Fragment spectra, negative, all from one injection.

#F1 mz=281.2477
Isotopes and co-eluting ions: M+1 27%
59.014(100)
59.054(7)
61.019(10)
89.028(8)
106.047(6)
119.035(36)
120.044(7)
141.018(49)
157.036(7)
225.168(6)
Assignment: Fragments with one fitting formula: 59.014 C2H3O2-. No confident formula. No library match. Retention time: 5.0 min. Collision energy 35.

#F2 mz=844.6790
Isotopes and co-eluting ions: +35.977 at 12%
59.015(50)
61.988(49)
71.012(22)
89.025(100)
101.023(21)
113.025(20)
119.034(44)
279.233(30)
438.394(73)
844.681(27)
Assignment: Fragments with one fitting formula: 113.025 C5H5O3-, 89.025 C3H5O3-, 59.015 C2H3O2-. Possible markers: 113.025 (hexuronic acid or hexose fragment), 89.025 (lactate). No confident formula. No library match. Retention time: 7.2 min. Collision energy 35.

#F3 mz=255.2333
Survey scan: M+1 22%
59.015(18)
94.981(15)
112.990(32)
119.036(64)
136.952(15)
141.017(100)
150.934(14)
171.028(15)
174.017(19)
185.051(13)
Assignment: Fragments with one fitting formula: 59.015 C2H3O2-. No confident formula. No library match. Retention time: 6.8 min. Collision energy 35.

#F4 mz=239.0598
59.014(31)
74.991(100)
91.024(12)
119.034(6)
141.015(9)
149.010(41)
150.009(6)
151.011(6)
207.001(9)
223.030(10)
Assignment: Tentative formulas, best first: C9H11N4O2S- (score 0.78, explains 55%). The first would be C9H12N4O2S as [M-H]-. Assuming C9H11N4O2S-: main product ions: 223.030 C8H7N4O2S-, 74.991 C2H3OS-, 59.014 C2H3O2-. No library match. Retention time: 2.1 min. Collision energy 35.

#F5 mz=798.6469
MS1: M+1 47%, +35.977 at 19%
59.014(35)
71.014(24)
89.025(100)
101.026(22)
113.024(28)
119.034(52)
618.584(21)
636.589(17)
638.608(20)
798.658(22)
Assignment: Probably HexCer 40:1;O3, C46H89NO9, as [M-H]-. (p = 0.88). Retention time: 6.8 min. Collision energy 35.
Peak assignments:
- 59.014: C2H3O2-
- 71.014: C3H3O2-
- 89.025: C3H5O3-
- 113.024: C5H5O3-
- 119.034: C4H7O4-
- 618.584: C40H76NO3-
- 636.589: C40H78NO4-
- 638.608: C40H80NO4-

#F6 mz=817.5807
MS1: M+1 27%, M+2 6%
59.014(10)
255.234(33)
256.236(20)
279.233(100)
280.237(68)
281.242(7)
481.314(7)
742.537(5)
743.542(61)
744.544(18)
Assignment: Probably PC 34:2, C42H80NO8P, as [M+CH3COO]-. The selected precursor is its M+1 isotope peak. (p = 0.88). Retention time: 5.2 min. Collision energy 35.

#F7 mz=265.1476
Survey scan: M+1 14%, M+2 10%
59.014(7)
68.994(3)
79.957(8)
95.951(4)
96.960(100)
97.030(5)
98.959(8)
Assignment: Likely Dodecyl sulfate, CCCCCCCCCCCCOS(=O)(=O)O or a close isomer (C12H26O4S, [M-H]-). (p = 0.76). Retention time: 4.9 min. Collision energy 35.
Peak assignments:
- 59.014: C2H3O2-
- 96.960: HO4S-
- 97.030: C5H5O2-
Chance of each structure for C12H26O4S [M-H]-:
- Dodecyl sulfate, CCCCCCCCCCCCOS(=O)(=O)O: 0.76
- something else: 0.24

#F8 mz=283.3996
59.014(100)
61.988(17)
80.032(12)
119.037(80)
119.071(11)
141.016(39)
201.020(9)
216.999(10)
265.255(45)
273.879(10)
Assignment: Fragments with one fitting formula: 59.014 C2H3O2-. No confident formula. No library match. Retention time: 3.7 min. Collision energy 35.

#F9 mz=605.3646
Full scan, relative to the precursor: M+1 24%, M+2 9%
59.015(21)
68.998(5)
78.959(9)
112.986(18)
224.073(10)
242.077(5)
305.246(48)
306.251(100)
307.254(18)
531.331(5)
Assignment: Probably LPC 20:3, C28H52NO7P, as [M+CH3COO]-. The selected precursor is its M+1 isotope peak. (p = 0.81). Retention time: 1.3 min. Collision energy 35.

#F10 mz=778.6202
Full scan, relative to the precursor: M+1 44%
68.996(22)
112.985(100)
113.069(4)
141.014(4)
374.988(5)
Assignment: A weak lead: Cer 42:1;O3, C42H83NO4, [M+CF3COO]-. This ion alone may not settle the call. (p = 0.55). Retention time: 7.6 min. Collision energy 35.
Peak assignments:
- 68.996: CF3-
- 112.985: C2F3O2-

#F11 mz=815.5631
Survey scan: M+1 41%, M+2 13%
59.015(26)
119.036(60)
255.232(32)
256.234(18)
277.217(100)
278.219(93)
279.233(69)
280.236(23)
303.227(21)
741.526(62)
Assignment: Probably PC 34:3, C42H78NO8P, as [M+CH3COO]-. The selected precursor is its M+1 isotope peak. (p = 0.85). Retention time: 4.9 min. Collision energy 35.

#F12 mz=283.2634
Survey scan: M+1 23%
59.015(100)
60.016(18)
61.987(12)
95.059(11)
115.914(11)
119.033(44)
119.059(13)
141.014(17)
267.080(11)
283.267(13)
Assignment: Ion formula probably C18H35O2-. Much of the strong signal is not assigned to this ion. Retention time: 4.2 min. Collision energy 35.

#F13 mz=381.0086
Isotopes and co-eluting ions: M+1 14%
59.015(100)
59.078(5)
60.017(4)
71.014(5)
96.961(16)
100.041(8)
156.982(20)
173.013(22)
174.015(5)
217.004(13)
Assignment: Fragments with one fitting formula: 100.041 C4H6NO2-, 71.014 C3H3O2-, 59.015 C2H3O2-. No confident formula. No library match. Retention time: 4.8 min. Collision energy 35.

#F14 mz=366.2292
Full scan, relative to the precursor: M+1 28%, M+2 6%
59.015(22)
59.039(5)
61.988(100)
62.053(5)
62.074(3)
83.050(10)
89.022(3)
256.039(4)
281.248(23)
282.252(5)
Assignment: Ion formula probably C20H32NO5-. (p = 0.57). Retention time: 3.3 min. Collision energy 35.
Peak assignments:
- 59.015: C2H3O2-
- 83.050: C5H7O-

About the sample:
Instrument: Agilent 6530 QTOF
Sample: method: lipidomics, negative mode, reversed phase C18, Agilent 6530 QTOF; run type: pooled QC; material: Blood (serum); sample source: Serum; chromatography: Reversed phase; Agilent ZORBAX Eclipse Plus C18 (50 x 2.1mm,1.8um)
Project: A multi-omic census reveals obesity-associated microRNA miR-let-7 as novel instigator of adipose mitochondrial dysfunction and of intergenerational metabolic decline.
